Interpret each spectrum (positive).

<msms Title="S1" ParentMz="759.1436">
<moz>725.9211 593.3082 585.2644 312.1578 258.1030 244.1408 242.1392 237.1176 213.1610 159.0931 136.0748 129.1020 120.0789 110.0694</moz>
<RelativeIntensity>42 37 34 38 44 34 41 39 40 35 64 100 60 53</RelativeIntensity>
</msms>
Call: Formula: undetermined. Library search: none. Retention time: 335 s.

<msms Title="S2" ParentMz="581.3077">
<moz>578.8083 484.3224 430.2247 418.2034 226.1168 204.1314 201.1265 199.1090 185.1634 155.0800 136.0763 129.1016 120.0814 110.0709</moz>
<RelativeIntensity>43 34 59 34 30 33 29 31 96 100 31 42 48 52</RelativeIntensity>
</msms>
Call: Low-mass fragments fit 136.0763 C8H10NO+, 120.0814 C8H10N+. Formula: undetermined. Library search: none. Retention time: 240 s.

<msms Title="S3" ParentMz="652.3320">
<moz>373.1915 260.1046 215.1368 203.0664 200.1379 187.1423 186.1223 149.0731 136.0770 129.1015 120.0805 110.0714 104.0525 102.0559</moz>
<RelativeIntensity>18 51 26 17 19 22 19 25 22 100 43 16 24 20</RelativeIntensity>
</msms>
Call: Low-mass fragments fit 120.0805 C8H10N+. Formula: undetermined. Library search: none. Retention time: 331 s.

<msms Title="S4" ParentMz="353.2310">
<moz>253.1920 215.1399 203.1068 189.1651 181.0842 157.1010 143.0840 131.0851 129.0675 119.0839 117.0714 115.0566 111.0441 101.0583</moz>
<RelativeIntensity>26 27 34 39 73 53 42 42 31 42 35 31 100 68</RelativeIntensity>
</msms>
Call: Ion formula C20H33O5+; adduct and structure open. A better scan would help confirm this. Retention time: 320 s.

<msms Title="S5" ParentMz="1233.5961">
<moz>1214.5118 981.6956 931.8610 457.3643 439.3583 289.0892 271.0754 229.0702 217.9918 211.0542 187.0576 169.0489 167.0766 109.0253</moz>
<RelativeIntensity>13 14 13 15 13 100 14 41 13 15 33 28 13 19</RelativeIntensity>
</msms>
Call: Likely formula C59H92O27 ([M+H]+, ion C59H93O27+). Likely class: Organooxygen compounds. A better scan would help confirm this. Retention time: 363 s.
Structure candidates for C59H92O27 [M+H]+, most likely first: CC(=O)OCC1OC(OC2C(O)COC(OC3C(O)C(C)(C)CC4C5=CCC6C7(C)CCC(OC8OC(C(=O)O)C(O)C(O)C8OC8OC(CO)C(O)C(O)C8O)C(C)(CO)C7CCC6(C)C5(C)CCC43C)C2O)C(O)C(OC(C)=O)C1OC(C)=O (in silico): 0.09 | CC(=O)OCC1OC(OC2C(O)COC(OC3C(O)C(C)(C)CC4C5=CCC6C7(C)CCC(OC8OC(C(=O)O)C(O)C(O)C8OC8OC(CO)C(O)C(O)C8O)C(C)(CO)C7CCC6(C)C5(C)CCC43C)C2O)C(OC(C)=O)C(OC(C)=O)C1O (in silico): 0.04 | other: 0.87

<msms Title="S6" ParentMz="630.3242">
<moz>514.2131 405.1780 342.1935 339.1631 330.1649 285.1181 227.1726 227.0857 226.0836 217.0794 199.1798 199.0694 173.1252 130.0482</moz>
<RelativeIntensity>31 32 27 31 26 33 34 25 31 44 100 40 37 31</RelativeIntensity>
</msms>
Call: Formula: undetermined. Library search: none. Retention time: 262 s.

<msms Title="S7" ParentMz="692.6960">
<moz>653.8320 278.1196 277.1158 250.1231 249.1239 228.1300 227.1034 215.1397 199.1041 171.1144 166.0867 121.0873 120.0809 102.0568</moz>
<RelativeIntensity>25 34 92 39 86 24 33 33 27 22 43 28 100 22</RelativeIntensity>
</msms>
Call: Low-mass fragments fit 166.0867 C9H12NO2+, 120.0809 C8H10N+. Formula: undetermined. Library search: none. Retention time: 309 s.

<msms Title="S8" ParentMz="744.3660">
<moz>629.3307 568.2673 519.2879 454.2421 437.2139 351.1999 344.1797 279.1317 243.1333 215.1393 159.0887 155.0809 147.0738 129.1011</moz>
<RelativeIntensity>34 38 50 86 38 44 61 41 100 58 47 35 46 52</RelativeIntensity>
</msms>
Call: Formula: undetermined. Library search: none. Retention time: 239 s.

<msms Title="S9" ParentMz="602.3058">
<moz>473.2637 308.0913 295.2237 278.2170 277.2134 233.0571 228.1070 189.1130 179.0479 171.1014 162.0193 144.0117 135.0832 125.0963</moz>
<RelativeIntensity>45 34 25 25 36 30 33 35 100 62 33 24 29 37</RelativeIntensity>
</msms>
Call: Neutral losses: C5H7NO3 to 473.2637. Low-mass fragments fit 125.0963 C8H13O+. Formula: undetermined. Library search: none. Retention time: 379 s.

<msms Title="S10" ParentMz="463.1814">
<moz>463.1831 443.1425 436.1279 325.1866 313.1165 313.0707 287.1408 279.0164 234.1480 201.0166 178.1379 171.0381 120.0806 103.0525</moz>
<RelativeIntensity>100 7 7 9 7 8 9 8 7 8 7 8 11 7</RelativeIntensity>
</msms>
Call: Ion formula C24H28N2NaO6+; adduct and structure open. Another ion of the same compound would help confirm this. Retention time: 293 s.

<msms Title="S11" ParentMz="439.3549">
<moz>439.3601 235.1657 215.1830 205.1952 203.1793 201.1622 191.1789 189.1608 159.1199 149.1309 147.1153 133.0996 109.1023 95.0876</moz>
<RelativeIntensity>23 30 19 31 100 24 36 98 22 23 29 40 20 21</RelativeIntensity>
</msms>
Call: Ion formula C30H47O2+; adduct and structure open. Much of the strong signal is not assigned to this ion. Retention time: 390 s.

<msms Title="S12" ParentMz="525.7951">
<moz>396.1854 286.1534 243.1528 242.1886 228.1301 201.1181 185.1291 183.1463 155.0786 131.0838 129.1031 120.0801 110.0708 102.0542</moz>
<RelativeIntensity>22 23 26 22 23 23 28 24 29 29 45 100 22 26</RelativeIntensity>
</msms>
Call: Low-mass fragments fit 120.0801 C8H10N+, 102.0542 C4H8NO2+. Formula: undetermined. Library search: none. Retention time: 289 s.

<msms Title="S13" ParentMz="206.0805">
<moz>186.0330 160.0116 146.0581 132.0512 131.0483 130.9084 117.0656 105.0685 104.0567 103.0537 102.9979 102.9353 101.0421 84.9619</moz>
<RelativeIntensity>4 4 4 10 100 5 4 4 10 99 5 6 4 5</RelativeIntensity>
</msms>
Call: Neutral losses: C2H5NO2 to 131.0483. Tentative composition C11H12NO3+. This spectrum alone may not be enough to confirm it. Retention time: 236 s.

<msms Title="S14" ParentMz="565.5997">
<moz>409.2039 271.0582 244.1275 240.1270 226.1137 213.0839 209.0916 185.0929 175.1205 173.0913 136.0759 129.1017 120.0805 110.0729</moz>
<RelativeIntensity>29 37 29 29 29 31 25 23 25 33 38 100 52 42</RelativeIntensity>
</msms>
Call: Low-mass fragments fit 173.0913 C7H13N2O3+, 136.0759 C8H10NO+, 120.0805 C8H10N+. Formula: undetermined. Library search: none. Retention time: 235 s.

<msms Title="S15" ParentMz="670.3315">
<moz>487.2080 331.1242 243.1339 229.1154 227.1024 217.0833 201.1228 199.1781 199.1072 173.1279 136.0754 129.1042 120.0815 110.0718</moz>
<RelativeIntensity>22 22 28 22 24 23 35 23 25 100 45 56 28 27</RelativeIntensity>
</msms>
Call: Low-mass fragments fit 120.0815 C8H10N+. Formula: undetermined. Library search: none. Retention time: 278 s.

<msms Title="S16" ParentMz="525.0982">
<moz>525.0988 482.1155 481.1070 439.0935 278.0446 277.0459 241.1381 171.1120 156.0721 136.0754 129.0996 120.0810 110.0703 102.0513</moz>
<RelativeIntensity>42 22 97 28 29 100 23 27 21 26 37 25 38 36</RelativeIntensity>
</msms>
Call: Neutral losses: CO2 to 481.1070. Low-mass fragments fit 120.0810 C8H10N+, 110.0703 C5H8N3+. Formula: undetermined. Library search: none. Retention time: 247 s.

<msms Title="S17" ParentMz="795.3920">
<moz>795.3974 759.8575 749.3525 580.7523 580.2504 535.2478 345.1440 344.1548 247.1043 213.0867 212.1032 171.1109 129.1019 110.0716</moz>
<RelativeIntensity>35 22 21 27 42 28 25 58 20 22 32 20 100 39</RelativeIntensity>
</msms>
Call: Neutral losses: C2H6O to 749.3525. Formula: undetermined. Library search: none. Retention time: 237 s.

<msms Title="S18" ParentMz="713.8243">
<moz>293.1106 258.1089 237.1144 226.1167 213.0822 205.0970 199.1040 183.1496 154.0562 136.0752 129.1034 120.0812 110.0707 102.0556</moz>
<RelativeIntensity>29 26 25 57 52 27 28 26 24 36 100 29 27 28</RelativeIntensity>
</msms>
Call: Low-mass fragments fit 120.0812 C8H10N+, 102.0556 C4H8NO2+. Formula: undetermined. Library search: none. Retention time: 234 s.

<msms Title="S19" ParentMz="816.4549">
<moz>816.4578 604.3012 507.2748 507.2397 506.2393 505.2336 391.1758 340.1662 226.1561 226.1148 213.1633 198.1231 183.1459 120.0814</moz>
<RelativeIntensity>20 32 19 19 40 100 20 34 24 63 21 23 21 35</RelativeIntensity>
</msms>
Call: Low-mass fragments fit 120.0814 C8H10N+. Formula: undetermined. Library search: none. Retention time: 263 s.

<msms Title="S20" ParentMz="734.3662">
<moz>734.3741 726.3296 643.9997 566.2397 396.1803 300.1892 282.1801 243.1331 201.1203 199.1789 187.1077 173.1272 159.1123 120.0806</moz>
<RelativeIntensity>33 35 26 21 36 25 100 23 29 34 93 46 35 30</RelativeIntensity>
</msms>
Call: Low-mass fragments fit 120.0806 C8H10N+. Formula: undetermined. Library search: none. Retention time: 288 s.

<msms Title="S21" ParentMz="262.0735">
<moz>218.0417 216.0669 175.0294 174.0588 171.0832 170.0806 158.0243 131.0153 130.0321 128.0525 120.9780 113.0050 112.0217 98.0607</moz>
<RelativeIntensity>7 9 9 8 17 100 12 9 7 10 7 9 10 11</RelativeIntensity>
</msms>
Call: Tentative composition C10H16NO5S+. Retention time: 244 s.

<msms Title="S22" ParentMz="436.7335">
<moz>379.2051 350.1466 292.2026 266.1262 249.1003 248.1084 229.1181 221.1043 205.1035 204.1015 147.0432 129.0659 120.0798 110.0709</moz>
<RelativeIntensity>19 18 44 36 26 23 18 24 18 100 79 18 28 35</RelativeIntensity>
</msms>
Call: Low-mass fragments fit 120.0798 C8H10N+. Formula: undetermined. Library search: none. Retention time: 233 s.

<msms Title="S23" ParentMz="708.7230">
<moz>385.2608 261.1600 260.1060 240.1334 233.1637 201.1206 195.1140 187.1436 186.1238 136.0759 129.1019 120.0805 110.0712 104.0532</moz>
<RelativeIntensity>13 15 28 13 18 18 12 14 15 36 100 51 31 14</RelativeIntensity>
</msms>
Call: Low-mass fragments fit 136.0759 C8H10NO+, 120.0805 C8H10N+. Formula: undetermined. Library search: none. Retention time: 324 s.

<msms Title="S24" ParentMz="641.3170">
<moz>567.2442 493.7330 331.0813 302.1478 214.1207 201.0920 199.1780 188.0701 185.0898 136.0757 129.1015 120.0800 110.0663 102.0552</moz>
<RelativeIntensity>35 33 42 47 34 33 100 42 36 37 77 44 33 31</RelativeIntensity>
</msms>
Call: Low-mass fragments fit 136.0757 C8H10NO+, 120.0800 C8H10N+, 102.0552 C4H8NO2+. Formula: undetermined. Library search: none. Retention time: 262 s.

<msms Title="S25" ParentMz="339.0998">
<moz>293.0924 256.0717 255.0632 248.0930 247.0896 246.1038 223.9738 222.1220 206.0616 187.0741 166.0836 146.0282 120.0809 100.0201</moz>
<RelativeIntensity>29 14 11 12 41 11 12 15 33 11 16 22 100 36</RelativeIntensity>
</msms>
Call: Low-mass fragments fit 120.0809 C8H10N+. Formula: undetermined. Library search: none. Retention time: 245 s.

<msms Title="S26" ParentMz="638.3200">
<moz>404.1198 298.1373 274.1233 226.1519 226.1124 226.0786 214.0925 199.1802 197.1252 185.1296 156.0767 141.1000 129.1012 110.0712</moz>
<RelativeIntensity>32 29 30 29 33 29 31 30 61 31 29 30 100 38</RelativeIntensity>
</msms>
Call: Formula: undetermined. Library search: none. Retention time: 270 s.

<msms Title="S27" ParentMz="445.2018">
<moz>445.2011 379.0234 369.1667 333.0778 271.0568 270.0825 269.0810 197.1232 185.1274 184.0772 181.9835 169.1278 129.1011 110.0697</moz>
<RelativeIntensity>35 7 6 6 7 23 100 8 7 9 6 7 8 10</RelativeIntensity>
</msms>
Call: Tentative composition C19H34NaO10+. A better scan would help confirm this. Much of the strong signal is not assigned to this ion. Retention time: 280 s.

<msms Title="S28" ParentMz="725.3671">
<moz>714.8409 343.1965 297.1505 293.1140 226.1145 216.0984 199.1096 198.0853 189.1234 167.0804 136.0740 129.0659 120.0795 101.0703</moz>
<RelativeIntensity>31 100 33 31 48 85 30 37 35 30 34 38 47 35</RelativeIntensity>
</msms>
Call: Low-mass fragments fit 101.0703 C4H9N2O+. Formula: undetermined. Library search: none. Retention time: 235 s.

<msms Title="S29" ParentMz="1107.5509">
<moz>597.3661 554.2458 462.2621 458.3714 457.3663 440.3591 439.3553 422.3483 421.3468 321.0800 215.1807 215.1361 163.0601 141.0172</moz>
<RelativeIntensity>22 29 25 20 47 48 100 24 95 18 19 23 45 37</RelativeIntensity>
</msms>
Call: Formula: undetermined. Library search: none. Retention time: 348 s.

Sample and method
Sample origin: Mus musculus
Instrument: maXis
Preparation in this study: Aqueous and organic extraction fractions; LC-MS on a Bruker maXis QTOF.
Run details: extract: aqueous
Study: Mouse dataset
Repository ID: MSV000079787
